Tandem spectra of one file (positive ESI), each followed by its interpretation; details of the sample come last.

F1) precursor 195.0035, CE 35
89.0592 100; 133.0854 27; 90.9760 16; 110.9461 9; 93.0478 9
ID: No confident match or formula. The spectrum may be mixed. It comes off at 576 s.

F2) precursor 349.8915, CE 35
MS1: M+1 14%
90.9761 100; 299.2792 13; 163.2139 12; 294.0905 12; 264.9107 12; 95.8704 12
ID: Reads as inorganic or metal-containing ion. Estimated probability 0.65. It comes off at 577 s.

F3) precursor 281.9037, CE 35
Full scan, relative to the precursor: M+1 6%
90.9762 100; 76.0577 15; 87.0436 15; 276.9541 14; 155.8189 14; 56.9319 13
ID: Reads as inorganic or metal-containing ion. Estimated probability 0.65. It comes off at 575 s.

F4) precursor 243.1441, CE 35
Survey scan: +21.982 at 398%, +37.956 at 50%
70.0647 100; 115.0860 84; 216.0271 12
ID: Tentative composition C10H19N4O3+. Class: Carboxylic acids and derivatives. Estimated probability 0.52. It comes off at 579 s.
Peak assignments: 70.0647 C4H8N+ | 115.0860 C5H11N2O+
Structure candidates for C10H18N4O3 [M+H]+, most likely first: 37% CC(NC(=O)CN)C(=O)N1CCCC1C(N)=O | 63% something else

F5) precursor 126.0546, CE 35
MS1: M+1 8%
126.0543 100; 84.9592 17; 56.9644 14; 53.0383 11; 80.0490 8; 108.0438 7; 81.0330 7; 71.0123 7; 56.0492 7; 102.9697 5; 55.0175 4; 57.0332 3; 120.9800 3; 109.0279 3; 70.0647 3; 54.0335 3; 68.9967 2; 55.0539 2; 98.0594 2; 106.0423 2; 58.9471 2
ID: Ion C6H8NO2+, likely [M+H]+ of C6H7NO2; structure open. Estimated probability 0.80. It comes off at 577 s.
Peak assignments: 53.0383 C4H5+ | 54.0335 C3H4N+ | 55.0175 C3H3O+ | 55.0539 C4H7+ | 56.0492 C3H6N+ | 57.0332 C3H5O+ | 68.9967 C3HO2+ | 70.0647 C4H8N+ | 71.0123 C3H3O2+ | 80.0490 C5H6N+ | 81.0330 C5H5O+ | 98.0594 C5H8NO+ | 108.0438 C6H6NO+ | 109.0279 C6H5O2+ | 126.0543 C6H8NO2+ (precursor)
Structure candidates for C6H7NO2 [M+H]+, most likely first: 9% 7-methyl-4H-1,4-oxazepin-5-one, CC1=CC(=O)NC=CO1 | 6% 2-methyl-4H-1,4-oxazepin-5-one, CC1=CNC(=O)C=CO1 | 4% Cc1occc(=O)c1N (in silico) | 3% 2-methyl-1,4-oxazepin-6-ol, CC1=CN=CC(O)=CO1 | 3% Cc1c(N)occc1=O (in silico) | 75% something else

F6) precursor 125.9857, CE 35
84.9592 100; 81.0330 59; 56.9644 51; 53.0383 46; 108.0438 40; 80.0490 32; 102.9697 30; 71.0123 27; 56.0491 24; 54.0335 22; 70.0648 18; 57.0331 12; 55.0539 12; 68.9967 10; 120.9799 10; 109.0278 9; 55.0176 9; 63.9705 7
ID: No confident match or formula. The spectrum may be mixed. It comes off at 578 s.

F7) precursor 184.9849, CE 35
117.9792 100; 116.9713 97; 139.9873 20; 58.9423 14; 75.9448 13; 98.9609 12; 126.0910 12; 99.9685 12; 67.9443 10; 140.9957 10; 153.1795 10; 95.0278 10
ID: Reads as inorganic or metal-containing ion. Estimated probability 0.80. It comes off at 580 s.

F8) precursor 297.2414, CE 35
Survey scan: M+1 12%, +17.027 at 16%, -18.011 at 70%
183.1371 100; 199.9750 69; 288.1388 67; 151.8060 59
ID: Tentative composition C18H33O3+. Some main peaks are unassigned, so the spectrum may be mixed. It comes off at 579 s.

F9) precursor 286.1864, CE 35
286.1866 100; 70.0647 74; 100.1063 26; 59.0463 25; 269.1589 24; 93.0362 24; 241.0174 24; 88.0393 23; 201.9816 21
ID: Composition C12H24N5O3+; not identified further. A better scan would help confirm this. Estimated probability 0.96. It comes off at 580 s.
Peak assignments: 70.0647 C4H8N+ | 88.0393 C3H6NO2+ | 269.1589 C12H21N4O3+ | 286.1866 C12H24N5O3+ (precursor)

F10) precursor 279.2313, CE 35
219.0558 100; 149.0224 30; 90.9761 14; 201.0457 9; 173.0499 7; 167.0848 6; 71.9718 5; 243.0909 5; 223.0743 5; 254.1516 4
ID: Composition C18H31O2+; not identified further. Another ion of the same compound would help confirm this. The spectrum may be mixed. It comes off at 576 s.

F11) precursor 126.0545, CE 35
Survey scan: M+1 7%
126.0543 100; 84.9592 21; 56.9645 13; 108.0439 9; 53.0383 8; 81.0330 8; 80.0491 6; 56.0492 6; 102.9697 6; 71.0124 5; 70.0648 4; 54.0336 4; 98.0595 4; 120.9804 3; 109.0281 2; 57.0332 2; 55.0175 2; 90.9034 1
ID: Ion C6H8NO2+, likely [M+H]+ of C6H7NO2; structure open. Estimated probability 0.80. It comes off at 580 s.
Peak assignments: 53.0383 C4H5+ | 54.0336 C3H4N+ | 55.0175 C3H3O+ | 56.0492 C3H6N+ | 57.0332 C3H5O+ | 70.0648 C4H8N+ | 71.0124 C3H3O2+ | 80.0491 C5H6N+ | 81.0330 C5H5O+ | 98.0595 C5H8NO+ | 108.0439 C6H6NO+ | 109.0281 C6H5O2+ | 126.0543 C6H8NO2+ (precursor)
Structure candidates for C6H7NO2 [M+H]+, most likely first: 9% 7-methyl-4H-1,4-oxazepin-5-one, CC1=CC(=O)NC=CO1 | 6% 2-methyl-4H-1,4-oxazepin-5-one, CC1=CNC(=O)C=CO1 | 4% Cc1occc(=O)c1N (in silico) | 3% 2-methyl-1,4-oxazepin-6-ol, CC1=CN=CC(O)=CO1 | 3% Cc1c(N)occc1=O (in silico) | 75% something else

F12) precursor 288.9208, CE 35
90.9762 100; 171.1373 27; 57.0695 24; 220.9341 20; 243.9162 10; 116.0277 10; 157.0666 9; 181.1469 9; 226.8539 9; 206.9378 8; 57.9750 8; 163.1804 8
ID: Not annotated. It comes off at 578 s.

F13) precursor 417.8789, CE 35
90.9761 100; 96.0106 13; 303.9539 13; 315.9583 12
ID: Reads as inorganic or metal-containing ion. Estimated probability 0.65. It comes off at 577 s.

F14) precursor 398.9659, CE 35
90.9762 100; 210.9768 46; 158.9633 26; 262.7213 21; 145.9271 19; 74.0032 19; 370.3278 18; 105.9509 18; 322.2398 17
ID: Reads as inorganic or metal-containing ion. Estimated probability 0.65. It comes off at 576 s.

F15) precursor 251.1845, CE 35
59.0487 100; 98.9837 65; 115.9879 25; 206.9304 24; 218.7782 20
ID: Tentative composition C12H27O5+. Some main peaks are unassigned, so the spectrum may be mixed. It comes off at 580 s.

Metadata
Organism: Homo sapiens
Acquired on: Obitrap ID-X Tribrid
Time: 2-10 days (fresh, pre-placement)
Clinical group: deceased body donor
Material: tibial bone
Decomposition stage: Fresh
Method: HILIC, positive ESI, metabolomics
Data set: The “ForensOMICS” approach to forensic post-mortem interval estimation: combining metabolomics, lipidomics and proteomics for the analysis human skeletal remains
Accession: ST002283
